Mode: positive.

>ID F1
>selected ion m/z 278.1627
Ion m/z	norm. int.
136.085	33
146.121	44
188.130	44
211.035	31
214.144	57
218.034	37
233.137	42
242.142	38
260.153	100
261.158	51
Candidate ion formulas, none certain: C12H24NO6+ 0.73. If right, neutral C12H23NO6, [M+H]+. Under C12H24NO6+: fragment formulas: 260.153 C12H22NO5+, 242.142 C12H20NO4+, 214.144 C11H20NO3+, 188.130 C9H18NO3+. Precursor loses H2O to 260.153, 2 H2O to 242.142, C5H8O4 to 146.121. RT = 59 s

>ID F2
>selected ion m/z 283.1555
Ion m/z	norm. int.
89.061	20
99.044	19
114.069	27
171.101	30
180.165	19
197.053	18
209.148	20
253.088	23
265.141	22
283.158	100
Best ion formula, uncertain: C15H23O5+. RT = 116 s

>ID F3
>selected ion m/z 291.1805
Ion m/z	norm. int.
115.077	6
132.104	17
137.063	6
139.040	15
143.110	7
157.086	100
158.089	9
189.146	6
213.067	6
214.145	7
[2M+Na]+ of C6H14O3; best candidate, uncertain: 2-(2-Ethoxyethoxy)ethanol, CCOCCOCCO. This ion alone may not settle the call. RT = 64 s.
Fragment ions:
115.077 C6H11O2+

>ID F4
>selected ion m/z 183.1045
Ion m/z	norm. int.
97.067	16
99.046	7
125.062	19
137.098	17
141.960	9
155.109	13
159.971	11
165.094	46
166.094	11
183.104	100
The ion is C10H15O3+. A better scan would help confirm this. RT = 102 s

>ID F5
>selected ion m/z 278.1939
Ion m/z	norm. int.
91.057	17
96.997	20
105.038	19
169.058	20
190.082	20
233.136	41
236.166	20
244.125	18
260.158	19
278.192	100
Best ion formula, uncertain: C20H24N+. A better scan would help confirm this. Much of the strong signal is not assigned to this ion. RT = 74 s

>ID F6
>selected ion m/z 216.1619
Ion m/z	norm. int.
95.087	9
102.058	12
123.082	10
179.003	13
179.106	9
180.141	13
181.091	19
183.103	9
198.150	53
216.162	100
Best ion formula, uncertain: C11H22NO3+. RT = 137 s

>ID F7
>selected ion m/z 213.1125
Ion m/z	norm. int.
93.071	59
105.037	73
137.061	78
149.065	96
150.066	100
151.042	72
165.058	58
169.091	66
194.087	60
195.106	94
By mass alone: 93.071 C7H9+. RT = 82 s

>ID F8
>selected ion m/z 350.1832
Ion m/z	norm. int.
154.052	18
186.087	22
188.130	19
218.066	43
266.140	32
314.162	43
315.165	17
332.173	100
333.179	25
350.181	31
Best ion formula, uncertain: C15H28NO8+. RT = 110 s.
Fragment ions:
350.181 precursor
332.173 C15H26NO7+ loss of H2O
314.162 C15H24NO6+ loss of 2 H2O
266.140 C14H20NO4+ loss of CH8O4
218.066 C8H12NO6+
188.130 C9H18NO3+
154.052 C7H8NO3+

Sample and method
Organism: Homo sapiens
MS platform: maXis
Preparation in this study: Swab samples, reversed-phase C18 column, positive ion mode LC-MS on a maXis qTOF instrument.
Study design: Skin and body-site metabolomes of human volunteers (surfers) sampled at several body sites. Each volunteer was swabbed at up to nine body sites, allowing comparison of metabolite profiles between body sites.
This injection: method: C18 column, positive mode, maXis; material: swab, mouth
Project: Surferbiome Morocco
